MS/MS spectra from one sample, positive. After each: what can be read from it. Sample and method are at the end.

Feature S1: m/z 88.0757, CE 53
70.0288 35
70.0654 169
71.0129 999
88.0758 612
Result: Ion formula C4H10NO+; adduct and structure open. A better scan would help confirm this. The spectrum may be mixed. Elutes at 32.7 min.

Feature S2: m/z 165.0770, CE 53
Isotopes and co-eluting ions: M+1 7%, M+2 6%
59.0678 40
69.0448 78 C3H5N2+ (C4H4N2O lost)
77.0913 144
81.0447 53 C4H5N2+ (C3H4N2O lost)
82.9449 32
101.8892 27
108.0553 57 C5H6N3+ (C2H3NO lost)
124.0509 84 C5H6N3O+ (C2H3N lost)
165.0773 999 C7H9N4O+ (precursor)
Result: Best ion formula, uncertain: C7H9N4O+. Class: Imidazopyrimidines. Elutes at 32.7 min.

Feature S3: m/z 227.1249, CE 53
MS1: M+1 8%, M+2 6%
92.0043 125
114.0664 999 C4H8N3O+
124.9033 63
223.2062 59
Result: Ion formula C8H15N6O2+; adduct and structure open. A better scan would help confirm this. Elutes at 32.7 min.

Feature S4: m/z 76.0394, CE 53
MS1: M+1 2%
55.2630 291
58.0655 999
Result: Best ion formula, uncertain: C2H6NO2+. A better scan would help confirm this. Some main peaks are unassigned, so the spectrum may be mixed. Elutes at 32.8 min.

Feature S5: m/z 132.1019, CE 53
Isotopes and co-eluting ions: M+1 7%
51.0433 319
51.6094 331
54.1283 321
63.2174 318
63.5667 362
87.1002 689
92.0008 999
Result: Ion formula C6H14NO2+; adduct and structure open. Some main peaks are unassigned, so the spectrum may be mixed. Elutes at 32.6 min.

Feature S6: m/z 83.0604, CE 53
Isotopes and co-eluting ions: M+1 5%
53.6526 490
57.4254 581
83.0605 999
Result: Ion formula C4H7N2+; adduct and structure open. A better scan would help confirm this. Some main peaks are unassigned, so the spectrum may be mixed. Elutes at 32.8 min.

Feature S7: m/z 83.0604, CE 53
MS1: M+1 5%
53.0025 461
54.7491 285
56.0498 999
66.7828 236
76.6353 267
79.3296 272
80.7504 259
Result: Likely formula C4H6N2 ([M+H]+, ion C4H7N2+). Some main peaks are unassigned, so the spectrum may be mixed. Elutes at 32.8 min.

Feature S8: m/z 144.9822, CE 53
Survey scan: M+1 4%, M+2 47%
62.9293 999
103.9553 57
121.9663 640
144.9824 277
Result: Likely inorganic or metal-containing ion. Elutes at 32.6 min.

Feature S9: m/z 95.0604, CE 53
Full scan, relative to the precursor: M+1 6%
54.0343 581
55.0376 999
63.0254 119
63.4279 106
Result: Best ion formula, uncertain: C5H7N2+. Some main peaks are unassigned, so the spectrum may be mixed. Elutes at 32.7 min.

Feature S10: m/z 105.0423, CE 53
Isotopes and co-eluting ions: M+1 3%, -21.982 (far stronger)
59.0689 496
60.0290 202
64.0162 999 C2H3NNa+ (C2H3N lost)
92.0011 258
Result: Best ion formula, uncertain: C4H6N2Na+. Elutes at 32.8 min.

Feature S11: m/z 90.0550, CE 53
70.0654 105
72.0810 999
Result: Ion formula C3H8NO2+; adduct and structure open. Some main peaks are unassigned, so the spectrum may be mixed. The spectrum may be mixed. Elutes at 32.7 min.

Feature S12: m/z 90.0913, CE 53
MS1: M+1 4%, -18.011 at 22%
70.0653 104
72.0809 999 C4H10N+ (H2O lost)
90.0914 565 C4H12NO+ (precursor)
Result: Likely Dimethylethanolamine, CN(C)CCO (C4H11NO, [M+H]+). Class: Organonitrogen compounds. Elutes at 32.6 min.
Structure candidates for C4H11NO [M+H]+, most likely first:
  0.77 Dimethylethanolamine, CN(C)CCO
  0.23 something else

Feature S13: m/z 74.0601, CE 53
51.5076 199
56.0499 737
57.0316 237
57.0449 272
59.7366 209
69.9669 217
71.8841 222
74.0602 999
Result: Likely formula C3H7NO ([M+H]+, ion C3H8NO+). The spectrum may be mixed. Elutes at 32.7 min.

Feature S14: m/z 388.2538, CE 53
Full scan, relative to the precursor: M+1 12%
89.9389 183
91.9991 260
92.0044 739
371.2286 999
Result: Best ion formula, uncertain: C16H38NO9+. A better scan would help confirm this. Elutes at 32.6 min.

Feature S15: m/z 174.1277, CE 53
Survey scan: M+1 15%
86.0967 287 C5H12N+ (C7H4 lost)
87.1002 504
91.0550 213 C7H7+ (C5H9N lost)
118.0657 238 C8H8N+ (C4H8 lost)
130.0662 166 C9H8N+ (C3H8 lost)
132.0811 211 C9H10N+ (C3H6 lost)
144.0810 274 C10H10N+ (C2H6 lost)
158.0964 206 C11H12N+ (CH4 lost)
174.1277 999 C12H16N+ (precursor)
Result: Ion formula C12H16N+; adduct and structure open. Elutes at 32.7 min.

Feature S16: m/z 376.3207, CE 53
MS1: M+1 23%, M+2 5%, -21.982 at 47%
64.9140 134
67.0545 129 C5H7+
69.0174 131
70.0655 168 C4H8N+
72.0809 981 C4H10N+
77.0904 137
91.0547 208 C7H7+
92.0021 480
114.0668 187
165.9584 155
288.9406 171
376.3225 999 C24H42NO2+ (precursor)
Result: Likely formula C24H41NO2 ([M+H]+, ion C24H42NO2+). A better scan would help confirm this. Elutes at 32.6 min.
Structure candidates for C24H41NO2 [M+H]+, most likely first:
  0.44 CCCCCC=CCC=CCC=CCC=CCCCC(=O)OCCN(C)C
  0.13 CCCCCCC#CC1CCCC1CC=CCCCC(=O)OCCN(C)C
  0.06 N-(4-hydroxybutyl)icosa-5,8,11,14-tetraenamide, CCCCCC=CCC=CCC=CCC=CCCCC(=O)NCCCCO
  0.37 something else

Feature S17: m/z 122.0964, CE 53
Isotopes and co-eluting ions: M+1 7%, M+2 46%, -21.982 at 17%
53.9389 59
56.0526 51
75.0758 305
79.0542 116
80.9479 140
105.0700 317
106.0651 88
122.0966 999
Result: Tentatively Phenethylamine, NCCc1ccccc1 (C8H11N, [M+H]+). Elutes at 32.8 min.

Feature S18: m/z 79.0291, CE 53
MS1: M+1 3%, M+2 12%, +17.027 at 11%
50.3850 77
52.0186 999 C3H2N+ (HCN lost)
56.9120 94
57.4567 95
66.3352 88
68.5898 93
Result: Likely formula C4H2N2 ([M+H]+, ion C4H3N2+). A better scan would help confirm this. Elutes at 32.7 min.

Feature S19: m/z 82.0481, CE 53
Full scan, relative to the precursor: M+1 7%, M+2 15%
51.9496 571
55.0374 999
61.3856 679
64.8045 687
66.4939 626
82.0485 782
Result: Ion formula C4H5N2+; adduct and structure open. What was isolated is the M+1 isotope of that ion. Elutes at 32.6 min.

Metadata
Species: Mus musculus
Mass spectrometer: Thermo Q Exactive Orbitrap
Study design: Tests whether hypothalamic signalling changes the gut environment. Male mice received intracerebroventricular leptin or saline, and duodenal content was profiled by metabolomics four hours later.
Treatment: vehicle (saline)
Time: 4 h after injection
Material: duodenum intestinal content
Sample: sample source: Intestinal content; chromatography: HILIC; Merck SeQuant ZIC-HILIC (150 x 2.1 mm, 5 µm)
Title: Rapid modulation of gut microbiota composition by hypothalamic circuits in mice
